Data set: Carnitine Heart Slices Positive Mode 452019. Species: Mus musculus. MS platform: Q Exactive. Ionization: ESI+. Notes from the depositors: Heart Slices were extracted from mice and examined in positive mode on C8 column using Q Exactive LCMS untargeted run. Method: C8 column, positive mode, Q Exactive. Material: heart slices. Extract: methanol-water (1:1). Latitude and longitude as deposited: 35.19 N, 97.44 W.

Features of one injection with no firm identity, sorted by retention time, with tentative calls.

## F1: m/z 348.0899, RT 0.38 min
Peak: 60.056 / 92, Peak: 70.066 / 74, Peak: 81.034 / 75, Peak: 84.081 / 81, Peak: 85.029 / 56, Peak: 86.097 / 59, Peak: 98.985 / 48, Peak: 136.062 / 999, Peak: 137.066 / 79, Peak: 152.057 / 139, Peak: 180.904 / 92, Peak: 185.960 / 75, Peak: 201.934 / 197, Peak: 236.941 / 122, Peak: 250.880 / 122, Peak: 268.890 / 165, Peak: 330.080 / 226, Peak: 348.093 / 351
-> Tentatively N-Glycolylneuraminic acid, O=C(CO)NC1C(O)CC(O)(C(=O)O)OC1C(O)C(O)CO (C11H19NO10, [M+Na]+). This ion alone may not settle the call. Estimated probability 0.54.
Assigned peaks: 70.066 = C4H8N+; 81.034 = C5H5O+; 84.081 = C5H10N+; 85.029 = C4H5O2+; 86.097 = C5H12N+; 136.062 = C4H10NO4+; 152.057 = C4H10NO5+; 330.080 = C11H17NNaO9+ (loss of H2O); 348.093 = C11H19NNaO10+ (precursor)

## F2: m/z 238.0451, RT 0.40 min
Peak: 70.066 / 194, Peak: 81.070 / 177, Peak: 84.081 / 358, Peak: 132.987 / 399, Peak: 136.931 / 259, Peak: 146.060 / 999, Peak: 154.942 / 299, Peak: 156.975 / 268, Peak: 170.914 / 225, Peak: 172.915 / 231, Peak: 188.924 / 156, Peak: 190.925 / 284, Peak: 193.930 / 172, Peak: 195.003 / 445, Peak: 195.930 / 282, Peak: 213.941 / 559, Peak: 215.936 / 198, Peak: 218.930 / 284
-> Composition C5H14NNaO6P+; not identified further. This scan alone may not settle the call. Some main peaks are unassigned, so the spectrum may be mixed.

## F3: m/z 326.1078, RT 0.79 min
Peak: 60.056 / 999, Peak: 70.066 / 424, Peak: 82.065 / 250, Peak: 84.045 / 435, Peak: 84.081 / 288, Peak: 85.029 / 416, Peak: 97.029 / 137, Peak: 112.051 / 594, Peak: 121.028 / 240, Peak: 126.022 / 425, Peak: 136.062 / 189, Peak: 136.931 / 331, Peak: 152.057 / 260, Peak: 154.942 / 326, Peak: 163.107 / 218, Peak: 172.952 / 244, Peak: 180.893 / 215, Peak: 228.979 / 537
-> Composition C11H20NO10+; not identified further. This scan alone may not settle the call.

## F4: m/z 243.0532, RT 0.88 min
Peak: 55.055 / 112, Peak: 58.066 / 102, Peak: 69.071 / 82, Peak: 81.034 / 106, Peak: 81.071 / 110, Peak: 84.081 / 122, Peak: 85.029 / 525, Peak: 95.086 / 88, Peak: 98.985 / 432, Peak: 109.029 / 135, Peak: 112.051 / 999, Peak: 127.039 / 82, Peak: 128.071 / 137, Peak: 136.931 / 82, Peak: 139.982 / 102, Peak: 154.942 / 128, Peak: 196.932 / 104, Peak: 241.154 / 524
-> Low-mass fragments fit 127.039 C6H7O3+, 112.051 C4H6N3O+, 109.029 C6H5O2+, 95.086 C7H11+, 85.029 C4H5O2+, 84.081 C5H10N+, 81.071 C6H9+, 81.034 C5H5O+, 69.071 C5H9+, 58.066 C3H8N+, 55.055 C4H7+.

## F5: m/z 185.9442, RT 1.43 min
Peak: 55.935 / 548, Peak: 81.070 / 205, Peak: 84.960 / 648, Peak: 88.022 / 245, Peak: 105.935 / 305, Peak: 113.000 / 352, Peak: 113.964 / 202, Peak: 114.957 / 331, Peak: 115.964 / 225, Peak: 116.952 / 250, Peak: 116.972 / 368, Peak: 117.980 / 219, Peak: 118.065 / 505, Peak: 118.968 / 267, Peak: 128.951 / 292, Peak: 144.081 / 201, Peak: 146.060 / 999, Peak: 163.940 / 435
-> No annotation.

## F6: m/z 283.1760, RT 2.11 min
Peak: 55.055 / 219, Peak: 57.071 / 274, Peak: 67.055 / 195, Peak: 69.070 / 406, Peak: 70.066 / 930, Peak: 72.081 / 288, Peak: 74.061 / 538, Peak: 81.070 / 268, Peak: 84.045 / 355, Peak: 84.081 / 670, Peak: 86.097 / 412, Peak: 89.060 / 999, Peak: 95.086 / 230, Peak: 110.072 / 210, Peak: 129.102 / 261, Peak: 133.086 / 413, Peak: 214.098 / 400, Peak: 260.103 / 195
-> Tentative formulas, best first: C13H23N4O3+ 0.52. Top candidate: [M+H]+ of C13H22N4O3. Assuming C13H23N4O3+: peaks explained: 129.102 C6H13N2O+, 110.072 C5H8N3+, 95.086 C7H11+, 86.097 C5H12N+, 84.081 C5H10N+, 84.045 C4H6NO+, 81.070 C6H9+, 74.061 C3H8NO+, 72.081 C4H10N+, 70.066 C4H8N+, 69.070 C5H9+, 67.055 C5H7+, 57.071 C4H9+, 55.055 C4H7+.

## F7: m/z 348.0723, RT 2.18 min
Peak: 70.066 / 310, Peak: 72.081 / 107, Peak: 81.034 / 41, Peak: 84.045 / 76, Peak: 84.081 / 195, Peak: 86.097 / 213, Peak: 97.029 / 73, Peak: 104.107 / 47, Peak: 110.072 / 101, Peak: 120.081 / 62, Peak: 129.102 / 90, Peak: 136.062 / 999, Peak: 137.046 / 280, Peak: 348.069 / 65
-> Low-mass fragments fit 120.081 C8H10N+, 110.072 C5H8N3+, 97.029 C5H5O2+, 86.097 C5H12N+, 84.081 C5H10N+, 84.045 C4H6NO+, 72.081 C4H10N+, 70.066 C4H8N+. Commonly read as 84.081 (lysine or pipecolate immonium), 70.066 (proline immonium), though other structures fit.

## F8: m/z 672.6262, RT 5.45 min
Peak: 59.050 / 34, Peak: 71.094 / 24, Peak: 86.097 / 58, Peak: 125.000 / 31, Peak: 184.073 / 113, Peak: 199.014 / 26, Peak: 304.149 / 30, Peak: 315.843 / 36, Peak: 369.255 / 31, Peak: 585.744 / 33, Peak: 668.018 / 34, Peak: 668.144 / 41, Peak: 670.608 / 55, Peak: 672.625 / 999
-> Low-mass fragments fit 86.097 C5H12N+, 59.050 C3H7O+.

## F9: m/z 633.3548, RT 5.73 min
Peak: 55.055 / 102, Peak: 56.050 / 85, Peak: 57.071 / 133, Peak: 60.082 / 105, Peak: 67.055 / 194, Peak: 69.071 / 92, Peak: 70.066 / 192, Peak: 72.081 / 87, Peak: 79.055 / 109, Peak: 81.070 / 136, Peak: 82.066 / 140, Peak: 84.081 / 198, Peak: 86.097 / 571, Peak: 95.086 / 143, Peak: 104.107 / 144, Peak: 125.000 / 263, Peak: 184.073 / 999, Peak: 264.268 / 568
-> Low-mass fragments fit 104.107 C5H14NO+, 95.086 C7H11+, 86.097 C5H12N+, 84.081 C5H10N+, 82.066 C5H8N+, 81.070 C6H9+, 79.055 C6H7+, 72.081 C4H10N+, 70.066 C4H8N+, 69.071 C5H9+, 67.055 C5H7+, 60.082 C3H10N+, 57.071 C4H9+, 56.050 C3H6N+, 55.055 C4H7+. Commonly read as 84.081 (lysine or pipecolate immonium), 70.066 (proline immonium), though other structures fit.

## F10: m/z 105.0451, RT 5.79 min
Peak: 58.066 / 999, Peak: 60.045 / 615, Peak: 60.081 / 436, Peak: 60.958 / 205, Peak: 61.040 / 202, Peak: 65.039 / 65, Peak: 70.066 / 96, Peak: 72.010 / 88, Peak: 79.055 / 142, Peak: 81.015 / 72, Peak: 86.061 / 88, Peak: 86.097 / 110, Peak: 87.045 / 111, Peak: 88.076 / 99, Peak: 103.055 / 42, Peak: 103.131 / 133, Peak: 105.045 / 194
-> Tentative composition C6H5N2+. This ion alone may not settle the call. Some main peaks are unassigned, so the spectrum may be mixed.

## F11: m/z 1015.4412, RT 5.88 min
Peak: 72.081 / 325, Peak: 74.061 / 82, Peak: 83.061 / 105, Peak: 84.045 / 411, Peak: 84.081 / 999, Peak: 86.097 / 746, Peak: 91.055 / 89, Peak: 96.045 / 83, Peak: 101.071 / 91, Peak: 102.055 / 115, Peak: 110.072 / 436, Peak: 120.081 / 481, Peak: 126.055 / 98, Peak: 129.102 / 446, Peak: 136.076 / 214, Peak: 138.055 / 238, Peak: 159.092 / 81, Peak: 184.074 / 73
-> Low-mass fragments fit 159.092 C10H11N2+, 126.055 C6H8NO2+, 120.081 C8H10N+, 110.072 C5H8N3+, 102.055 C4H8NO2+, 101.071 C4H9N2O+, 96.045 C5H6NO+, 91.055 C7H7+, 86.097 C5H12N+, 84.081 C5H10N+, 84.045 C4H6NO+, 83.061 C4H7N2+, 74.061 C3H8NO+, 72.081 C4H10N+. Commonly read as 120.081 (phenylalanine immonium), 110.072 (histidine immonium), 84.081 (lysine or pipecolate immonium), though other structures fit.

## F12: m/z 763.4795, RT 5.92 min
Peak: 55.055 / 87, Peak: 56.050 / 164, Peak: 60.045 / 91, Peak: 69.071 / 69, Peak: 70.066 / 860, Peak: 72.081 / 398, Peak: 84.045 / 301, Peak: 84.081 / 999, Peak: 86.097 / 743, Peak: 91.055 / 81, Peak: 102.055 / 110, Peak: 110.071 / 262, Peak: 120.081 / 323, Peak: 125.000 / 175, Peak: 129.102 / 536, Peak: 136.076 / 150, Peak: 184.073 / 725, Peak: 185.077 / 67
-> Low-mass fragments fit 120.081 C8H10N+, 110.071 C5H8N3+, 102.055 C4H8NO2+, 91.055 C7H7+, 86.097 C5H12N+, 84.081 C5H10N+, 84.045 C4H6NO+, 72.081 C4H10N+, 70.066 C4H8N+, 69.071 C5H9+, 60.045 C2H6NO+, 56.050 C3H6N+, 55.055 C4H7+. Commonly read as 120.081 (phenylalanine immonium), 110.071 (histidine immonium), 84.081 (lysine or pipecolate immonium), though other structures fit.

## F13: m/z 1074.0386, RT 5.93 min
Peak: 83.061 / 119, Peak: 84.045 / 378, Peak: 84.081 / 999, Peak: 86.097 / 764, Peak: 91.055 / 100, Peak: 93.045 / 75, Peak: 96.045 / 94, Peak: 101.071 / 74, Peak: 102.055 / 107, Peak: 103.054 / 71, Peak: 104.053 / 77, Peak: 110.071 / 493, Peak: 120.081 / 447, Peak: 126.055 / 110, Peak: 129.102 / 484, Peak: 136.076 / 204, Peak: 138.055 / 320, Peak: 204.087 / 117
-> Low-mass fragments fit 120.081 C8H10N+, 110.071 C5H8N3+, 103.054 C8H7+, 102.055 C4H8NO2+, 101.071 C4H9N2O+, 96.045 C5H6NO+, 93.045 C5H5N2+, 91.055 C7H7+, 86.097 C5H12N+, 84.081 C5H10N+, 84.045 C4H6NO+, 83.061 C4H7N2+. Commonly read as 120.081 (phenylalanine immonium), 110.071 (histidine immonium), 84.081 (lysine or pipecolate immonium), though other structures fit.

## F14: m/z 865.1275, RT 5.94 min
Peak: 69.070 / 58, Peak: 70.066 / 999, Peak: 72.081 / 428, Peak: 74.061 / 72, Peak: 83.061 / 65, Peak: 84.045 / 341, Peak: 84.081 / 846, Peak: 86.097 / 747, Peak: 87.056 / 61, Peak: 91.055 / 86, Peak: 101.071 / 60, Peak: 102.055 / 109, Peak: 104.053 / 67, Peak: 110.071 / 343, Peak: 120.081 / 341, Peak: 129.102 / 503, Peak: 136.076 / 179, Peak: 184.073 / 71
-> Low-mass fragments fit 120.081 C8H10N+, 110.071 C5H8N3+, 102.055 C4H8NO2+, 101.071 C4H9N2O+, 91.055 C7H7+, 87.056 C3H7N2O+, 86.097 C5H12N+, 84.081 C5H10N+, 84.045 C4H6NO+, 83.061 C4H7N2+, 74.061 C3H8NO+, 72.081 C4H10N+, 70.066 C4H8N+, 69.070 C5H9+. Commonly read as 120.081 (phenylalanine immonium), 110.071 (histidine immonium), 84.081 (lysine or pipecolate immonium), though other structures fit.

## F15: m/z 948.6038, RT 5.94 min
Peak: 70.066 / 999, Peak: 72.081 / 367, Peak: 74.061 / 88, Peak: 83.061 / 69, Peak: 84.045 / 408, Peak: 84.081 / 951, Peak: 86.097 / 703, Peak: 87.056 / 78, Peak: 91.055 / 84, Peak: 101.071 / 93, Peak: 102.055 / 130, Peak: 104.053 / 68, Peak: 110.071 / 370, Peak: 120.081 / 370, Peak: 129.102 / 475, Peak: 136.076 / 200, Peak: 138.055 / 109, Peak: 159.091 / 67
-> Low-mass fragments fit 159.091 C10H11N2+, 120.081 C8H10N+, 110.071 C5H8N3+, 102.055 C4H8NO2+, 101.071 C4H9N2O+, 91.055 C7H7+, 87.056 C3H7N2O+, 86.097 C5H12N+, 84.081 C5H10N+, 84.045 C4H6NO+, 83.061 C4H7N2+, 74.061 C3H8NO+, 72.081 C4H10N+, 70.066 C4H8N+. Commonly read as 120.081 (phenylalanine immonium), 110.071 (histidine immonium), 84.081 (lysine or pipecolate immonium), though other structures fit.
